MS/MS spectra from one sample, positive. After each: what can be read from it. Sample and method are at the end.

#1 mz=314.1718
mass_to_charge = 102.0533, relInt = 0.29, ann = C4H8NO2+
mass_to_charge = 110.0703, relInt = 0.68, ann = C5H8N3+
mass_to_charge = 116.0694, relInt = 1.00, ann = C5H10NO2+
mass_to_charge = 120.0795, relInt = 0.22
mass_to_charge = 129.1011, relInt = 0.31, ann = C6H13N2O+
mass_to_charge = 130.0493, relInt = 0.19, ann = C5H8NO3+
mass_to_charge = 142.0859, relInt = 0.25, ann = C7H12NO2+
mass_to_charge = 148.0590, relInt = 0.14, ann = C5H10NO4+
mass_to_charge = 169.1327, relInt = 0.13, ann = C9H17N2O+
mass_to_charge = 173.1280, relInt = 0.74, ann = C8H17N2O2+
Assignment: Ion formula probably C14H24N3O5+. The call may need more than this one scan. Retention 3.7 min.
Ranked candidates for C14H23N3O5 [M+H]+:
  Pro-Pro-Thr, CC(O)C(NC(=O)C1CCCN1C(=O)C1CCCN1)C(=O)O 35%
  other 65%

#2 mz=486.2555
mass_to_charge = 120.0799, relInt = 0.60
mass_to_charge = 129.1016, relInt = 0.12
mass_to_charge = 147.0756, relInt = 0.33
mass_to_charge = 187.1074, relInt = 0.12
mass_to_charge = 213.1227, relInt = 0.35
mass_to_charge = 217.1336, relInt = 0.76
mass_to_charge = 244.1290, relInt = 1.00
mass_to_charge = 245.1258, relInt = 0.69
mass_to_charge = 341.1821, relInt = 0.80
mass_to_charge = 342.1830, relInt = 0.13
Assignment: Unknown. Retention 3.9 min.

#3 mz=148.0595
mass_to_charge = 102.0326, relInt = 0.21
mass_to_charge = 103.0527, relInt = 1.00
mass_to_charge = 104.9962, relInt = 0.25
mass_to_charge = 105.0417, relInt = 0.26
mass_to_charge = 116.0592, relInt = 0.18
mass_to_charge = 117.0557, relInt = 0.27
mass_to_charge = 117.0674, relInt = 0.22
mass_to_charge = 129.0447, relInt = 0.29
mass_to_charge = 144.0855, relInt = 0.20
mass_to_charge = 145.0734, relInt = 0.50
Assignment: Ion formula probably C5H10NO4+. Some main peaks are unassigned, so the spectrum may be mixed. Retention 4.0 min.

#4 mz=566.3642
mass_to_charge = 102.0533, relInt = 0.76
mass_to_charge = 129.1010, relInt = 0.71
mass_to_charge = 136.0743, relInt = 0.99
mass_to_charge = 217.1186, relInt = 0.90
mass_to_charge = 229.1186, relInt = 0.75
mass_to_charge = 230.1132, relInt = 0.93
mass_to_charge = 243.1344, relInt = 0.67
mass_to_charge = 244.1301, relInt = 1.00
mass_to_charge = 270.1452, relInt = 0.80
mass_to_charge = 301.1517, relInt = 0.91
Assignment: Fragments with one fitting formula: 102.0533 C4H8NO2+. Retention 4.0 min.

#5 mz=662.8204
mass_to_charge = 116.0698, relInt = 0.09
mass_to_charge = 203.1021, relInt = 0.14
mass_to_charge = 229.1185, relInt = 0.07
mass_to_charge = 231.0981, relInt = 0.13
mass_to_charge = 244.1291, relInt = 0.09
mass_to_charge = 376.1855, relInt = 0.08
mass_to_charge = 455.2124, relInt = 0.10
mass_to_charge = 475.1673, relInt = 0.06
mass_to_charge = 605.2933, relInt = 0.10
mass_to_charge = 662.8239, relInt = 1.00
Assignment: Fragments with one fitting formula: 116.0698 C5H10NO2+. Retention 4.1 min.

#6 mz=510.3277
mass_to_charge = 116.0695, relInt = 0.10, ann = C5H10NO2+
mass_to_charge = 171.1490, relInt = 0.14, ann = C9H19N2O+
mass_to_charge = 199.1439, relInt = 0.21, ann = C10H19N2O2+
mass_to_charge = 213.1232, relInt = 1.00, ann = C10H17N2O3+
mass_to_charge = 214.1265, relInt = 0.10
mass_to_charge = 312.1919, relInt = 0.05, ann = C15H26N3O4+
Assignment: Likely CC(C)C(N)C(=O)NC(C(=O)NC(C(=O)N1CCCC1C(=O)N1CCCC1C(=O)O)C(C)C)C(C)C or a close isomer (C25H43N5O6, [M+H]+). Likely class: Polypeptides. Retention 4.1 min.
Ranked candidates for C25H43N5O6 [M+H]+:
  CC(C)C(N)C(=O)NC(C(=O)NC(C(=O)N1CCCC1C(=O)N1CCCC1C(=O)O)C(C)C)C(C)C 78%
  other 22%

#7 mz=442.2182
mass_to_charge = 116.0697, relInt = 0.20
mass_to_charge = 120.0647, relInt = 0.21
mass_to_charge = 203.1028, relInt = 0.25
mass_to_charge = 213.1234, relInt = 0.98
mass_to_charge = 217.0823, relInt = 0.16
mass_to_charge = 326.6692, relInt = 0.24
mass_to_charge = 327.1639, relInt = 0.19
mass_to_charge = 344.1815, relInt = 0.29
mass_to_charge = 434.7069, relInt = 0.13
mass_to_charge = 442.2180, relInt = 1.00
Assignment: Fragments with one fitting formula: 116.0697 C5H10NO2+. Retention 4.1 min.

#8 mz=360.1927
mass_to_charge = 98.0588, relInt = 0.19, ann = C5H8NO+
mass_to_charge = 110.0702, relInt = 0.35, ann = C5H8N3+
mass_to_charge = 116.0692, relInt = 0.14, ann = C5H10NO2+
mass_to_charge = 120.0799, relInt = 0.16
mass_to_charge = 126.1016, relInt = 0.19, ann = C6H12N3+
mass_to_charge = 217.1332, relInt = 0.14, ann = C13H17N2O+
mass_to_charge = 263.1394, relInt = 1.00, ann = C14H19N2O3+ (C5H7NO lost)
mass_to_charge = 330.2089, relInt = 0.51
mass_to_charge = 330.7103, relInt = 0.23
mass_to_charge = 360.1918, relInt = 0.20, ann = precursor
Assignment: [M+H]+ of C19H25N3O4; a weak lead is Pro-Phe-Pro, O=C(NC(Cc1ccccc1)C(=O)N1CCCC1C(=O)O)C1CCCN1 or something close to it. This scan alone may not settle the call. Retention 4.2 min.
Ranked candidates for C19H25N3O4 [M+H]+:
  Pro-Phe-Pro, O=C(NC(Cc1ccccc1)C(=O)N1CCCC1C(=O)O)C1CCCN1 36%
  other 64%

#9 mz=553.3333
mass_to_charge = 147.0758, relInt = 0.18, ann = C5H11N2O3+
mass_to_charge = 183.1492, relInt = 0.12, ann = C10H19N2O+
mass_to_charge = 211.1442, relInt = 0.23, ann = C11H19N2O2+
mass_to_charge = 227.1030, relInt = 0.04
mass_to_charge = 244.1292, relInt = 1.00
mass_to_charge = 245.1321, relInt = 0.11
mass_to_charge = 310.2126, relInt = 0.05
mass_to_charge = 553.3342, relInt = 0.22, ann = precursor
Assignment: [M+H]+ of C26H44N6O7; a weak lead is CC(C)CC(N)C(=O)N1CCCC1C(=O)NC(C(=O)N1CCCC1C(=O)NC(CCC(N)=O)C(=O)O)C(C)C or something close to it. Retention 4.2 min.
Ranked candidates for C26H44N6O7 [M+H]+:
  CC(C)CC(N)C(=O)N1CCCC1C(=O)NC(C(=O)N1CCCC1C(=O)NC(CCC(N)=O)C(=O)O)C(C)C 54%
  CCC(C)C(N)C(=O)N1CCCC1C(=O)NC(C(=O)N1CCCC1C(=O)NC(CCC(N)=O)C(=O)O)C(C)C (in silico) 7%
  other 39%

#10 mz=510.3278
mass_to_charge = 116.0697, relInt = 0.10, ann = C5H10NO2+
mass_to_charge = 171.1490, relInt = 0.13, ann = C9H19N2O+
mass_to_charge = 199.1441, relInt = 0.19, ann = C10H19N2O2+
mass_to_charge = 213.1232, relInt = 1.00, ann = C10H17N2O3+
mass_to_charge = 214.1265, relInt = 0.09
mass_to_charge = 312.1919, relInt = 0.04, ann = C15H26N3O4+
Assignment: Likely CC(C)C(N)C(=O)NC(C(=O)NC(C(=O)N1CCCC1C(=O)N1CCCC1C(=O)O)C(C)C)C(C)C or a close isomer (C25H43N5O6, [M+H]+). Retention 4.2 min.
Ranked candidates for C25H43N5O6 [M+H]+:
  CC(C)C(N)C(=O)NC(C(=O)NC(C(=O)N1CCCC1C(=O)N1CCCC1C(=O)O)C(C)C)C(C)C 78%
  other 22%

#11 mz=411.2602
mass_to_charge = 98.0953, relInt = 0.15, ann = C6H12N+
mass_to_charge = 112.1110, relInt = 0.19, ann = C7H14N+
mass_to_charge = 141.1378, relInt = 0.10, ann = C8H17N2+
mass_to_charge = 153.1017, relInt = 0.65, ann = C8H13N2O+
mass_to_charge = 169.1336, relInt = 0.43, ann = C9H17N2O+
mass_to_charge = 181.0972, relInt = 0.24, ann = C9H13N2O2+
mass_to_charge = 197.1284, relInt = 0.42, ann = C10H17N2O2+
mass_to_charge = 215.1390, relInt = 1.00, ann = C10H19N2O3+
mass_to_charge = 216.1425, relInt = 0.10
mass_to_charge = 298.1762, relInt = 0.49
Assignment: C20H35N4O5+; most likely C20H34N4O5 as [M+H]+. No structure assigned. Retention 4.5 min.

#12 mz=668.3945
mass_to_charge = 126.0542, relInt = 0.17, ann = C6H8NO2+
mass_to_charge = 147.0755, relInt = 0.15, ann = C5H11N2O3+
mass_to_charge = 183.1490, relInt = 0.58, ann = C10H19N2O+
mass_to_charge = 211.1441, relInt = 0.70, ann = C11H19N2O2+
mass_to_charge = 248.1235, relInt = 0.33
mass_to_charge = 308.1966, relInt = 0.27
mass_to_charge = 458.2602, relInt = 0.30
mass_to_charge = 555.3134, relInt = 1.00
mass_to_charge = 556.3163, relInt = 0.25
mass_to_charge = 668.3961, relInt = 0.95, ann = precursor
Assignment: [M+H]+ of C31H53N7O9; a weak lead is CCC(C)C(N)C(=O)N1CCCC1C(=O)N1CCCC1C(=O)NC(CC(C)C)C(=O)NC(C(=O)NC(CCC(N)=O)C(=O)O)C(C)O or something close to it. Likely class: Polypeptides. Retention 4.5 min.
Ranked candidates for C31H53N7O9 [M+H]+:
  CCC(C)C(N)C(=O)N1CCCC1C(=O)N1CCCC1C(=O)NC(CC(C)C)C(=O)NC(C(=O)NC(CCC(N)=O)C(=O)O)C(C)O 37%
  CCC(C)C(N)C(=O)N1CCCC1C(=O)N1CCCC1C(=O)NC(C(=O)NC(C(=O)NC(CCC(N)=O)C(=O)O)C(C)O)C(C)CC (in silico) 3%
  other 60%

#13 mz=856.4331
mass_to_charge = 155.0808, relInt = 0.14, ann = C7H11N2O2+
mass_to_charge = 186.1236, relInt = 0.16, ann = C8H16N3O2+
mass_to_charge = 284.1239, relInt = 0.94
mass_to_charge = 285.1271, relInt = 0.12
mass_to_charge = 369.2126, relInt = 0.24
mass_to_charge = 397.2080, relInt = 0.59
mass_to_charge = 496.2766, relInt = 0.23
mass_to_charge = 643.3287, relInt = 1.00
mass_to_charge = 644.3310, relInt = 0.30
mass_to_charge = 856.4349, relInt = 0.30, ann = precursor
Assignment: C37H62N9O14+; most likely C37H61N9O14 as [M+H]+. No structure assigned. Likely class: Carboxylic acids and derivatives. Retention 4.5 min.
Ranked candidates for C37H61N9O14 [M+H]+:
  CCC(C)C(NC(=O)C(CCC(=O)O)NC(=O)CNC(=O)C1CCCN1C(=O)C(NC(=O)C(N)CC(N)=O)C(C)C)C(=O)NC(C(=O)NC(CCC(=O)O)C(=O)O)C(C)C (in silico) 7%
  CC(C)CC(NC(=O)C(CCC(=O)O)NC(=O)CNC(=O)C1CCCN1C(=O)C(NC(=O)C(N)CC(N)=O)C(C)C)C(=O)NC(C(=O)NC(CCC(=O)O)C(=O)O)C(C)C (in silico) 4%
  other 89%

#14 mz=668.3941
mass_to_charge = 126.0543, relInt = 0.14, ann = C6H8NO2+
mass_to_charge = 183.1489, relInt = 0.49, ann = C10H19N2O+
mass_to_charge = 211.1441, relInt = 0.53, ann = C11H19N2O2+
mass_to_charge = 248.1239, relInt = 0.26
mass_to_charge = 308.1967, relInt = 0.25
mass_to_charge = 421.2805, relInt = 0.11
mass_to_charge = 458.2605, relInt = 0.24
mass_to_charge = 555.3131, relInt = 0.96
mass_to_charge = 556.3162, relInt = 0.25
mass_to_charge = 668.3961, relInt = 1.00, ann = precursor
Assignment: [M+H]+ of C31H53N7O9; a weak lead is CCC(C)C(N)C(=O)N1CCCC1C(=O)N1CCCC1C(=O)NC(CC(C)C)C(=O)NC(C(=O)NC(CCC(N)=O)C(=O)O)C(C)O or something close to it. Likely class: Polypeptides. Retention 4.6 min.
Ranked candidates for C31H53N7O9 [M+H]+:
  CCC(C)C(N)C(=O)N1CCCC1C(=O)N1CCCC1C(=O)NC(CC(C)C)C(=O)NC(C(=O)NC(CCC(N)=O)C(=O)O)C(C)O 24%
  other 76%

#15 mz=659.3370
mass_to_charge = 217.1335, relInt = 0.21, ann = C13H17N2O+
mass_to_charge = 245.1134, relInt = 1.00
mass_to_charge = 246.1167, relInt = 0.10
mass_to_charge = 268.1656, relInt = 0.10
mass_to_charge = 387.2389, relInt = 0.04
mass_to_charge = 392.1815, relInt = 0.04
mass_to_charge = 415.2334, relInt = 0.06
mass_to_charge = 489.2337, relInt = 0.24
mass_to_charge = 490.2375, relInt = 0.06
mass_to_charge = 659.3383, relInt = 0.06, ann = precursor
Assignment: Likely CC(NC(=O)C(N)C(C)C)C(=O)N1CCCC1C(=O)NC(Cc1ccccc1)C(=O)N1CCCC1C(=O)NC(CCC(=O)O)C(=O)O or a close isomer (C32H46N6O9, [M+H]+). Likely class: Carboxylic acids and derivatives. Retention 4.8 min.
Ranked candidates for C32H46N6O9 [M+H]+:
  CC(NC(=O)C(N)C(C)C)C(=O)N1CCCC1C(=O)NC(Cc1ccccc1)C(=O)N1CCCC1C(=O)NC(CCC(=O)O)C(=O)O 80%
  other 20%

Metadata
Organism or sample type: Photorhabdus or Xenorhabdus
Mass spectrometer: impact
Preparation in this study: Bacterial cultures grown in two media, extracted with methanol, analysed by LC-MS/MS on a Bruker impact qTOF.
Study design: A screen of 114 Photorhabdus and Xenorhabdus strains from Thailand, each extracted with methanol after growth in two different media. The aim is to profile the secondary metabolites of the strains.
Extract: methanol
Method: Bruker impact qTOF LC-MS/MS
Material: bacterial culture extract
Dataset: PhotoXeno Thai screen
MassIVE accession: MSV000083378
